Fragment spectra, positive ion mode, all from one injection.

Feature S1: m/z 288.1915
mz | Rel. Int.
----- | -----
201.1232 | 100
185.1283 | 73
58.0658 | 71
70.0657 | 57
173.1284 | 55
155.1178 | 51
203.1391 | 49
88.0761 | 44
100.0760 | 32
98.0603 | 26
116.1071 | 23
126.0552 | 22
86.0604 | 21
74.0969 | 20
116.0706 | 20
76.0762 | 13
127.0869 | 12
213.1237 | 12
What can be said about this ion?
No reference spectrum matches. Formula: undetermined. By mass alone: 173.1284 C8H17N2O2+, 155.1178 C8H15N2O+, 127.0869 C6H11N2O+, 126.0552 C6H8NO2+, 116.1071 C6H14NO+, 116.0706 C5H10NO2+, 100.0760 C5H10NO+, 98.0603 C5H8NO+, 88.0761 C4H10NO+, 86.0604 C4H8NO+, 76.0762 C3H10NO+, 74.0969 C4H12N+. tR 1.0 min.

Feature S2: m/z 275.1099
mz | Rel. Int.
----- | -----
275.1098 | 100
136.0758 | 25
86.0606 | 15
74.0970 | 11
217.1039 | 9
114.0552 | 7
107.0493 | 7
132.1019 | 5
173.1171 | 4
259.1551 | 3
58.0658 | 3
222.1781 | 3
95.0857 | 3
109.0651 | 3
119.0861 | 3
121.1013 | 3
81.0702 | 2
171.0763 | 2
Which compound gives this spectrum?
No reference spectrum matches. Tentative formulas, best first: C8H15N6O5+, score 0.21. By mass alone: 173.1171 C9H17O3+, 171.0763 C7H11N2O3+, 136.0758 C8H10NO+, 132.1019 C6H14NO2+, 119.0861 C9H11+, 114.0552 C5H8NO2+, 109.0651 C7H9O+, 107.0493 C7H7O+, 95.0857 C7H11+, 81.0702 C6H9+, 74.0970 C4H12N+. Often a marker: 136.0758 (tyrosine immonium); isomers are possible. tR 1.0 min.

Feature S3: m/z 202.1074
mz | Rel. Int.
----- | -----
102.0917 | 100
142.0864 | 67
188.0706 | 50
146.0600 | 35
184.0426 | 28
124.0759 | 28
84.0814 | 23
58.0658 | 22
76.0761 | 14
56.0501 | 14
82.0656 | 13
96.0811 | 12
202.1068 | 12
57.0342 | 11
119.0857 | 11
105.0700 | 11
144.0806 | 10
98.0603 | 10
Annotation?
Likely formula C9H15NO4 ([M+H]+, ion C9H16NO4+). (p = 0.81). tR 1.1 min.
Peaks:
  56.0501 C3H6N+ (C6H10O4 lost)
  57.0342 C3H5O+ (C6H11NO3 lost)
  58.0658 C3H8N+ (C6H8O4 lost)
  76.0761 C3H10NO+ (C6H6O3 lost)
  82.0656 C5H8N+ (C4H8O4 lost)
  84.0814 C5H10N+ (C4H6O4 lost)
  96.0811 C6H10N+ (C3H6O4 lost)
  98.0603 C5H8NO+ (C4H8O3 lost)
  102.0917 C5H12NO+ (C4H4O3 lost)
  105.0700 C8H9+ (CH7NO4 lost)
  124.0759 C7H10NO+ (C2H6O3 lost)
  142.0864 C7H12NO2+ (C2H4O2 lost)
  202.1068 C9H16NO4+ precursor

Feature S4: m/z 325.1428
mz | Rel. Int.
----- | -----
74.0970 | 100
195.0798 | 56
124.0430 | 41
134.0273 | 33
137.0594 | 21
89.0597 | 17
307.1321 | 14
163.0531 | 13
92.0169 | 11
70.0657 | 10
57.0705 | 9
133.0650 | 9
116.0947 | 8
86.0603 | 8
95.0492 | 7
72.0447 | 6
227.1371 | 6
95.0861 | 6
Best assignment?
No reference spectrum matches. Formula: undetermined. Losses from the precursor: H2O to 307.1321. By mass alone: 95.0861 C7H11+, 95.0492 C6H7O+, 89.0597 C4H9O2+, 86.0603 C4H8NO+, 72.0447 C3H6NO+. Often a marker: 89.0597 (polyethylene glycol unit); isomers are possible. tR 1.1 min.

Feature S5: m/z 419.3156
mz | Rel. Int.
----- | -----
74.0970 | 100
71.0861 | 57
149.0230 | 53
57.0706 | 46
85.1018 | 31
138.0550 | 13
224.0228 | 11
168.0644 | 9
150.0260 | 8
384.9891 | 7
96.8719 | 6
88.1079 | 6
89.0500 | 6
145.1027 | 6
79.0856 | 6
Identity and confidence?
Likely formula C26H42O4 ([M+H]+, ion C26H43O4+). (p = 0.97). tR 1.1 min.
Peaks:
  57.0706 C4H9+
  71.0861 C5H11+
  85.1018 C6H13+
  149.0230 C8H5O3+
Structure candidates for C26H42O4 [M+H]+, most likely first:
  30% Diisononyl phthalate, CC(C)CCCCCCOC(=O)c1ccccc1C(=O)OCCCCCCC(C)C
  6% Bis(3,5,5-trimethylhexyl) phthalate, CC(CCOC(=O)c1ccccc1C(=O)OCCC(C)CC(C)(C)C)CC(C)(C)C
  3% CC(C)CCCCCCCOC(=O)c1ccccc1C(=O)OCCCCCC(C)C
  61% something else

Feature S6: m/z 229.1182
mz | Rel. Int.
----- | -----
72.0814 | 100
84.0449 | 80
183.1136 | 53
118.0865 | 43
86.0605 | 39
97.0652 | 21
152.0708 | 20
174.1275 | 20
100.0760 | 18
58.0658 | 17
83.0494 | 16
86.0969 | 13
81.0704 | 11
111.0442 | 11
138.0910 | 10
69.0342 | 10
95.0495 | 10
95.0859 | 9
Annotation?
Likely formula C10H16N2O4 ([M+H]+, ion C10H17N2O4+). (p = 0.88). tR 1.0 min.
Peaks:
  58.0658 C3H8N+ (C7H9NO4 lost)
  69.0342 C4H5O+ (C6H12N2O3 lost)
  72.0814 C4H10N+ (C6H7NO4 lost)
  81.0704 C6H9+ (C4H8N2O4 lost)
  83.0494 C5H7O+ (C5H10N2O3 lost)
  84.0449 C4H6NO+ (C6H11NO3 lost)
  86.0605 C4H8NO+ (C6H9NO3 lost)
  86.0969 C5H12N+ (C5H5NO4 lost)
  95.0495 C6H7O+ (C4H10N2O3 lost)
  95.0859 C7H11+ (C3H6N2O4 lost)
  97.0652 C6H9O+ (C4H8N2O3 lost)
  100.0760 C5H10NO+ (C5H7NO3 lost)
  111.0442 C6H7O2+ (C4H10N2O2 lost)
  118.0865 C5H12NO2+ (C5H5NO2 lost)
  138.0910 C8H12NO+ (C2H5NO3 lost)
  152.0708 C8H10NO2+ (C2H7NO2 lost)
  183.1136 C9H15N2O2+ (CH2O2 lost)
Structure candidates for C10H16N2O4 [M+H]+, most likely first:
  20% Pyroglutamylvaline, CC(C)C(NC(=O)C1CCC(=O)N1)C(=O)O
  80% something else

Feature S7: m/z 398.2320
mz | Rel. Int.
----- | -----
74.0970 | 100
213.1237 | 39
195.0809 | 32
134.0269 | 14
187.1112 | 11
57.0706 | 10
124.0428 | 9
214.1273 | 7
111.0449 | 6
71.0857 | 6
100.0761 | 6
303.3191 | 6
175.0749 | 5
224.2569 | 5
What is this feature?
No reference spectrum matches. Formula: undetermined. By mass alone: 100.0761 C5H10NO+, 74.0970 C4H12N+, 71.0857 C5H11+. tR 1.1 min.

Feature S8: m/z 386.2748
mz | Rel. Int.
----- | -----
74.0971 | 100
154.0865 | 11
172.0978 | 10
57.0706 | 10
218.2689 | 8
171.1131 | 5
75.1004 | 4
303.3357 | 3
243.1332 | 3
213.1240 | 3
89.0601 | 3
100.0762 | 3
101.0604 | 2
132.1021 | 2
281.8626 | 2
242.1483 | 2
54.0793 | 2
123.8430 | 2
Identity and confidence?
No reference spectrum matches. Formula: undetermined. By mass alone: 171.1131 C8H15N2O2+, 154.0865 C8H12NO2+. tR 1.1 min.

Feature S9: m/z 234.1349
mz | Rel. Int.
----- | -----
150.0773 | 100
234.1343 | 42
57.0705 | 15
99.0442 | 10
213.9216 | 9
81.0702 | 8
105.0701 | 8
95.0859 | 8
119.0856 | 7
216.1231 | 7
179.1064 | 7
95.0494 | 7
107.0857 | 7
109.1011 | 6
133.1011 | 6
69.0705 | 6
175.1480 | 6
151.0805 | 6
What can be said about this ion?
Likely formula C11H15N5O ([M+H]+, ion C11H16N5O+). A better scan would help confirm this. (p = 0.73). tR 1.0 min.
Peaks:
  57.0705 C4H9+ (C7H7N5O lost)
  69.0705 C5H9+ (C6H7N5O lost)
  81.0702 C6H9+ (C5H7N5O lost)
  95.0494 C6H7O+ (C5H9N5 lost)
  95.0859 C7H11+ (C4H5N5O lost)
  105.0701 C8H9+ (C3H7N5O lost)
  107.0857 C8H11+ (C3H5N5O lost)
  109.1011 C8H13+ (C3H3N5O lost)
  150.0773 C6H8N5+ (C5H8O lost)
  234.1343 C11H16N5O+ precursor

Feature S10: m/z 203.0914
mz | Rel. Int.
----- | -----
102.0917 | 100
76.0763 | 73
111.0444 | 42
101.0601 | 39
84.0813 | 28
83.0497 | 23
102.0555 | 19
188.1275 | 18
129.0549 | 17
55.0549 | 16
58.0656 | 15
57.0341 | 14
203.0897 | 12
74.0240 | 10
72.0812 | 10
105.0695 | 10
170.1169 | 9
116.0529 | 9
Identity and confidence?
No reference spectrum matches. Formula: undetermined. Losses from the precursor: C6H10O4 to 57.0341. By mass alone: 129.0549 C6H9O3+, 111.0444 C6H7O2+, 101.0601 C5H9O2+, 83.0497 C5H7O+, 72.0812 C4H10N+, 58.0656 C3H8N+. tR 1.1 min.

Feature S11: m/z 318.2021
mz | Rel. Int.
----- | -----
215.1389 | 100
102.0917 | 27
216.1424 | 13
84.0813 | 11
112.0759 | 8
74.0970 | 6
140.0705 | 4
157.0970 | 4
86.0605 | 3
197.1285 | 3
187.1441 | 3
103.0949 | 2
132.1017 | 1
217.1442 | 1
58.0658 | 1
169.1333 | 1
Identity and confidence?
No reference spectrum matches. Tentative formulas, best first: C14H28N3O5+, score 0.76. Top candidate: [M+H]+ of C14H27N3O5. Assuming C14H28N3O5+: assigned ions: 215.1389 C10H19N2O3+, 157.0970 C7H13N2O2+, 140.0705 C7H10NO2+, 112.0759 C6H10NO+, 102.0917 C5H12NO+, 84.0813 C5H10N+, 74.0970 C4H12N+. tR 0.9 min.

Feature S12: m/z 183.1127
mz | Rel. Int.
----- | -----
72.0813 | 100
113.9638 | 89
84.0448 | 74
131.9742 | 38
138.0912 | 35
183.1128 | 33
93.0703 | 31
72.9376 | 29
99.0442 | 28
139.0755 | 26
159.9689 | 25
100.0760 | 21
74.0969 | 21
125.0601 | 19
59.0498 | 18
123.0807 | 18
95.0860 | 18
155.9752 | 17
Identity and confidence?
Likely formula C9H14N2O2 ([M+H]+, ion C9H15N2O2+). (p = 0.79). tR 1.0 min.
Peaks:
  59.0498 C3H7O+ (C6H8N2O lost)
  72.0813 C4H10N+ (C5H5NO2 lost)
  74.0969 C4H12N+ (C5H3NO2 lost)
  84.0448 C4H6NO+ (C5H9NO lost)
  93.0703 C7H9+ (C2H6N2O2 lost)
  95.0860 C7H11+ (C2H4N2O2 lost)
  99.0442 C5H7O2+ (C4H8N2 lost)
  100.0760 C5H10NO+ (C4H5NO lost)
  123.0807 C8H11O+ (CH4N2O lost)
  125.0601 C7H9O2+ (C2H6N2 lost)
  138.0912 C8H12NO+ (CH3NO lost)
  139.0755 C8H11O2+ (CH4N2 lost)
  183.1128 C9H15N2O2+ precursor

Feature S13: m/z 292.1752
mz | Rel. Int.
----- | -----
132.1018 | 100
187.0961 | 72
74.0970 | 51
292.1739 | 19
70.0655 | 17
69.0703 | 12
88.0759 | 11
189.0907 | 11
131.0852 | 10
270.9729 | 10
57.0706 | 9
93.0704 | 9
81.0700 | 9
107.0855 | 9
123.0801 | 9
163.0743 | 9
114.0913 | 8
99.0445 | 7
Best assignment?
Best ion formula, uncertain: C13H26NO6+. (p = 0.60). tR 1.0 min.
Peaks:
  57.0706 C4H9+
  69.0703 C5H9+
  70.0655 C4H8N+
  74.0970 C4H12N+
  81.0700 C6H9+
  88.0759 C4H10NO+
  93.0704 C7H9+ (C6H17NO6 lost)
  99.0445 C5H7O2+ (C8H19NO4 lost)
  107.0855 C8H11+ (C5H15NO6 lost)
  114.0913 C6H12NO+ (C7H14O5 lost)
  123.0801 C8H11O+ (C5H15NO5 lost)
  132.1018 C6H14NO2+ (C7H12O4 lost)
  187.0961 C9H15O4+ (C4H11NO2 lost)
  189.0907 C12H13O2+ (CH13NO4 lost)
  292.1739 C13H26NO6+ precursor

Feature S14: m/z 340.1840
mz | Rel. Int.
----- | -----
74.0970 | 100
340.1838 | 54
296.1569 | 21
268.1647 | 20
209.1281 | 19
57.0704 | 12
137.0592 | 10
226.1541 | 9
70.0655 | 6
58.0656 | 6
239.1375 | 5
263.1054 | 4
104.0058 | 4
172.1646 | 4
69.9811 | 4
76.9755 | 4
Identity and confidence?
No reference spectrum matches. Formula: undetermined. By mass alone: 70.0655 C4H8N+, 58.0656 C3H8N+. tR 1.0 min.

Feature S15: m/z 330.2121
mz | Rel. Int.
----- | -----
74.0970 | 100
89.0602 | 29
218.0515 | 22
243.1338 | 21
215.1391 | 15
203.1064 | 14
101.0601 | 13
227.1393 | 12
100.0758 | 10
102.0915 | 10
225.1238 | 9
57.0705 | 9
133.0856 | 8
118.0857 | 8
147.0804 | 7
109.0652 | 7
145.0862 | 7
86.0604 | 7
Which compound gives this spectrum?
Best ion formula, uncertain: C13H32NO8+. This ion alone may not settle the call. (p = 0.71). tR 1.1 min.
Peaks:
  57.0705 C4H9+
  89.0602 C4H9O2+
  101.0601 C5H9O2+
  109.0652 C7H9O+
  147.0804 C10H11O+ (C3H21NO7 lost)

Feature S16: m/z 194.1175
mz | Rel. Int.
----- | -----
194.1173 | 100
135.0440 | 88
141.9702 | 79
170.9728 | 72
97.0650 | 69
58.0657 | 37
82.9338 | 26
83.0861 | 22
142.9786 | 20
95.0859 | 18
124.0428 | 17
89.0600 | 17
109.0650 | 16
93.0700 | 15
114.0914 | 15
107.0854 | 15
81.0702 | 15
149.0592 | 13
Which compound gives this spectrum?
Likely formula C11H15NO2 ([M+H]+, ion C11H16NO2+). (p = 0.85). tR 1.0 min.
Peaks:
  58.0657 C3H8N+ (C8H8O2 lost)
  81.0702 C6H9+ (C5H7NO2 lost)
  83.0861 C6H11+ (C5H5NO2 lost)
  93.0700 C7H9+ (C4H7NO2 lost)
  95.0859 C7H11+ (C4H5NO2 lost)
  97.0650 C6H9O+ (C5H7NO lost)
  107.0854 C8H11+ (C3H5NO2 lost)
  109.0650 C7H9O+ (C4H7NO lost)
  114.0914 C6H12NO+ (C5H4O lost)
  135.0440 C8H7O2+ (C3H9N lost)
  149.0592 C9H9O2+ (C2H7N lost)
  194.1173 C11H16NO2+ precursor

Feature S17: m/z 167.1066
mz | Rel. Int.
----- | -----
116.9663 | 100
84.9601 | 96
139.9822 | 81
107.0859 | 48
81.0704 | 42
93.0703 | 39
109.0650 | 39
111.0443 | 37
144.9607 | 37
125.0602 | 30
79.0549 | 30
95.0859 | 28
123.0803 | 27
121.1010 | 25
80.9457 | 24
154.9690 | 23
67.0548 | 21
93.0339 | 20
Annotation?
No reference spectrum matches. Formula: undetermined. Losses from the precursor: C3H6 to 125.0602, C4H8 to 111.0443, C2H4O2 to 107.0859. By mass alone: 125.0602 C7H9O2+, 123.0803 C8H11O+, 111.0443 C6H7O2+, 109.0650 C7H9O+, 107.0859 C8H11+, 95.0859 C7H11+, 93.0703 C7H9+, 93.0339 C6H5O+, 81.0704 C6H9+. tR 1.0 min.

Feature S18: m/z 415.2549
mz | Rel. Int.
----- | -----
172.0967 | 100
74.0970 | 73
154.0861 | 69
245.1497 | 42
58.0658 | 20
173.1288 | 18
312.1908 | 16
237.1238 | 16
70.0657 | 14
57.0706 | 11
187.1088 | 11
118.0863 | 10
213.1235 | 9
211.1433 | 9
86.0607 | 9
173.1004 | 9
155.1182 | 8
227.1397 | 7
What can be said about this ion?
Best ion formula, uncertain: C19H35N4O6+. (p = 0.57). tR 1.0 min.
Peaks:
  57.0706 C4H9+
  58.0658 C3H8N+
  70.0657 C4H8N+
  74.0970 C4H12N+
  86.0607 C4H8NO+
  118.0863 C5H12NO2+
  154.0861 C8H12NO2+
  155.1182 C8H15N2O+
  172.0967 C8H14NO3+
  173.1288 C8H17N2O2+
  187.1088 C8H15N2O3+
  211.1433 C11H19N2O2+
  213.1235 C10H17N2O3+
  227.1397 C11H19N2O3+ (C8H16N2O3 lost)
  237.1238 C12H17N2O3+ (C7H18N2O3 lost)
  245.1497 C11H21N2O4+ (C8H14N2O2 lost)

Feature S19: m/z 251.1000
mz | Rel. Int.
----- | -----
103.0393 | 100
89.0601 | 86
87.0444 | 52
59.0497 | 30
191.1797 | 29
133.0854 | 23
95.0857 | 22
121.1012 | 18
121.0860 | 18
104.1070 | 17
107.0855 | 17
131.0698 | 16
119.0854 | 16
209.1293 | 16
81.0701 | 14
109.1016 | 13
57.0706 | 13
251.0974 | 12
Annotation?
Best ion formula, uncertain: C10H16N2NaO4+. This ion alone may not settle the call. (p = 0.74). tR 1.0 min.
Peaks:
  57.0706 C4H9+ (C6H7N2NaO4 lost)
  59.0497 C3H7O+ (C7H9N2NaO3 lost)
  81.0701 C6H9+ (C4H7N2NaO4 lost)
  87.0444 C4H7O2+ (C6H9N2NaO2 lost)
  89.0601 C4H9O2+ (C6H7N2NaO2 lost)
  95.0857 C7H11+ (C3H5N2NaO4 lost)
  103.0393 C4H7O3+ (C6H9N2NaO lost)
  104.1070 C5H14NO+ (C5H2NNaO3 lost)
  107.0855 C8H11+ (C2H5N2NaO4 lost)
  109.1016 C8H13+ (C2H3N2NaO4 lost)
  119.0854 C9H11+ (CH5N2NaO4 lost)
  131.0698 C6H11O3+ (C4H5N2NaO lost)

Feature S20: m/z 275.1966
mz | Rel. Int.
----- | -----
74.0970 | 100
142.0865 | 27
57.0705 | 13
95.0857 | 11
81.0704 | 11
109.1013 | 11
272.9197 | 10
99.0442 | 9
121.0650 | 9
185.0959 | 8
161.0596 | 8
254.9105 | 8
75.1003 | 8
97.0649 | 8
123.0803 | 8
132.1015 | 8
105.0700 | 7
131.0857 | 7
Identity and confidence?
Best ion formula, uncertain: C13H27N2O4+. This ion alone may not settle the call. (p = 0.70). tR 1.1 min.
Peaks:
  57.0705 C4H9+
  74.0970 C4H12N+
  81.0704 C6H9+ (C7H18N2O4 lost)
  95.0857 C7H11+ (C6H16N2O4 lost)
  97.0649 C6H9O+ (C7H18N2O3 lost)
  99.0442 C5H7O2+ (C8H20N2O2 lost)
  105.0700 C8H9+ (C5H18N2O4 lost)
  109.1013 C8H13+ (C5H14N2O4 lost)
  121.0650 C8H9O+ (C5H18N2O3 lost)
  123.0803 C8H11O+ (C5H16N2O3 lost)
  132.1015 C6H14NO2+ (C7H13NO2 lost)
  142.0865 C7H12NO2+ (C6H15NO2 lost)

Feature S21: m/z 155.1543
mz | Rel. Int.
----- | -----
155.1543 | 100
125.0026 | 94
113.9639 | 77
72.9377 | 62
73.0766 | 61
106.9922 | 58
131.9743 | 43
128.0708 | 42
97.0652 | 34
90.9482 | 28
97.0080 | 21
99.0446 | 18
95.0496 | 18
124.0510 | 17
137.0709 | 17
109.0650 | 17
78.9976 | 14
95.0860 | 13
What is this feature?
Best ion formula, uncertain: C9H19N2+. This spectrum alone may not be enough to confirm it. Some main peaks are unassigned, so the spectrum may be mixed. tR 1.1 min.

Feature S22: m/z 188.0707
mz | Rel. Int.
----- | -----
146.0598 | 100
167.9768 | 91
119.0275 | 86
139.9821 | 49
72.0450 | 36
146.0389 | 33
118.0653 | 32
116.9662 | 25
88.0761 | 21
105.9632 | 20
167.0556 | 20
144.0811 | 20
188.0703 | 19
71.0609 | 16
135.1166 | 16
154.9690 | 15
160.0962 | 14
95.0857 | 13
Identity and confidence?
Best ion formula, uncertain: C11H10NO2+. Some main peaks are unassigned, so the spectrum may be mixed. tR 1.1 min.

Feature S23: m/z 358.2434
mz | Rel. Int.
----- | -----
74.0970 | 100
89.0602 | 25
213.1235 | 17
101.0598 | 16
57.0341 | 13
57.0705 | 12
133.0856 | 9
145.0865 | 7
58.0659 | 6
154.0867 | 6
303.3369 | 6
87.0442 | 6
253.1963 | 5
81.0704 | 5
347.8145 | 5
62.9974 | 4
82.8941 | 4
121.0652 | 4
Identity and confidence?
Best ion formula, uncertain: C15H36NO8+. Class: Organooxygen compounds. A better scan would help confirm this. (p = 0.85). tR 1.1 min.
Peaks:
  57.0341 C3H5O+
  57.0705 C4H9+
  81.0704 C6H9+
  87.0442 C4H7O2+
  89.0602 C4H9O2+
  101.0598 C5H9O2+
  121.0652 C8H9O+
  154.0867 C8H12NO2+

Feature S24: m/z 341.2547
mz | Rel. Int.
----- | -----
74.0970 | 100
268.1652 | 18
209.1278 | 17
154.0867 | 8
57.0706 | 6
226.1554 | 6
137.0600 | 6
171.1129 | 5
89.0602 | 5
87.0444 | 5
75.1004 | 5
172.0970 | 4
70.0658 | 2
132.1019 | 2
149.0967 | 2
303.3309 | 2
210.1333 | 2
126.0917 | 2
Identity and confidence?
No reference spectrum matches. Formula: undetermined. By mass alone: 171.1129 C8H15N2O2+, 154.0867 C8H12NO2+, 137.0600 C8H9O2+, 89.0602 C4H9O2+, 87.0444 C4H7O2+. tR 1.1 min.

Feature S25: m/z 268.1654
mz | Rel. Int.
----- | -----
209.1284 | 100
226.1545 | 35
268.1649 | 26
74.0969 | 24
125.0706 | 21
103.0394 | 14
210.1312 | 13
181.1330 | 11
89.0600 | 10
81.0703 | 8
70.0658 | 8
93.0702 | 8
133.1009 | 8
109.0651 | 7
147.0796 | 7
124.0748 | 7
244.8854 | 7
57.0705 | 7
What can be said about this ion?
Best ion formula, uncertain: C13H22N3O3+. (p = 0.69). tR 1.0 min.
Peaks:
  57.0705 C4H9+
  70.0658 C4H8N+ (C9H14N2O3 lost)
  74.0969 C4H12N+ (C9H10N2O3 lost)
  81.0703 C6H9+ (C7H13N3O3 lost)
  93.0702 C7H9+ (C6H13N3O3 lost)
  103.0394 C4H7O3+ (C9H15N3 lost)
  109.0651 C7H9O+ (C6H13N3O2 lost)
  124.0748 C7H10NO+ (C6H12N2O2 lost)
  125.0706 C6H9N2O+ (C7H13NO2 lost)
  181.1330 C10H17N2O+ (C3H5NO2 lost)
  209.1284 C11H17N2O2+ (C2H5NO lost)
  226.1545 C11H20N3O2+ (C2H2O lost)
  268.1649 C13H22N3O3+ precursor

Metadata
Source given for the study: environmental samples
Mass spectrometer: Q Exactive HF
Study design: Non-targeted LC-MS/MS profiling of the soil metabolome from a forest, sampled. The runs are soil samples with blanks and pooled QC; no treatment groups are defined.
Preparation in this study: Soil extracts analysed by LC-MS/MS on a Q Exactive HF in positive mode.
Run details: material: forest soil; method: positive mode LC-MS/MS, Q Exactive HF; setting: forest
Project: Tuebingen Forest Soil Meta-Metabolome
Keywords: Soil, Meta-Metabolome
